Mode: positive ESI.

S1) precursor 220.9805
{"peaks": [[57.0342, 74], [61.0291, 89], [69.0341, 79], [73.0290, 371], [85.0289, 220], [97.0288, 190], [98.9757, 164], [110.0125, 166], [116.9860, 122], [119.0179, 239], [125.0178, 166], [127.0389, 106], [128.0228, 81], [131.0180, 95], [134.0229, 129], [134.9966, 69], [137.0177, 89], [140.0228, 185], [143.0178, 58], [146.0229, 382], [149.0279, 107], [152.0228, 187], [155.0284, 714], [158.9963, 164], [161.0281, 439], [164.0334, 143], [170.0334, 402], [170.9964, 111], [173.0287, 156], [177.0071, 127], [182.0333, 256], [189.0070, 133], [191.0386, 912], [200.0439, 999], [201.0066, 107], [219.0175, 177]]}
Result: No confident match or formula. Elutes at 16 s.

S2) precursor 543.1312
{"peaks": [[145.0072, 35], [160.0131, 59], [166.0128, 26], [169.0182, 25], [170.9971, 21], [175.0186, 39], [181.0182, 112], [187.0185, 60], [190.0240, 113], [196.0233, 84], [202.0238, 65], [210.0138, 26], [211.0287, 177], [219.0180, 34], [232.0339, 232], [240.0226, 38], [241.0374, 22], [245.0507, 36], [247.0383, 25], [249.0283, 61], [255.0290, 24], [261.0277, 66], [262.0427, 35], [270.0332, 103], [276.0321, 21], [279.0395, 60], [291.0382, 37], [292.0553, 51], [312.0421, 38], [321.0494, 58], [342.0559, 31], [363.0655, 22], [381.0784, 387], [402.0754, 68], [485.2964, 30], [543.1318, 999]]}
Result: Precursor loses C6H10O5 to 381.0784. Ion formula C21H28NaO15+; adduct and structure open. A better scan would help confirm this. Elutes at 16 s.

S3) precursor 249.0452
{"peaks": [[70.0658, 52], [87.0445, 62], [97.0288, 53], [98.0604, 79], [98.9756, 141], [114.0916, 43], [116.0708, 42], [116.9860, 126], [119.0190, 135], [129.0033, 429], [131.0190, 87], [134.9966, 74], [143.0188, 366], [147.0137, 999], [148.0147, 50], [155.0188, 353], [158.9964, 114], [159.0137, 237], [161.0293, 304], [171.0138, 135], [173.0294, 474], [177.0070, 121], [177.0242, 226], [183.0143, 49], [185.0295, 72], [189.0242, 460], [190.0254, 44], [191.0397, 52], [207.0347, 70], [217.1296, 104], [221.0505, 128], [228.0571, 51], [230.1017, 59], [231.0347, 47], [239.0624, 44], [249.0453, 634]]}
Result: Precursor loses CO to 221.0505, C2H4O2 to 189.0242. Small ions: 87.0445 C4H7O2+. Elutes at 18 s.

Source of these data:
Instrument: Q Exactive
Method: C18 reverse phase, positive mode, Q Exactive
Run type: blank
Title: ONR Primary - Stool and Plasma
Tags: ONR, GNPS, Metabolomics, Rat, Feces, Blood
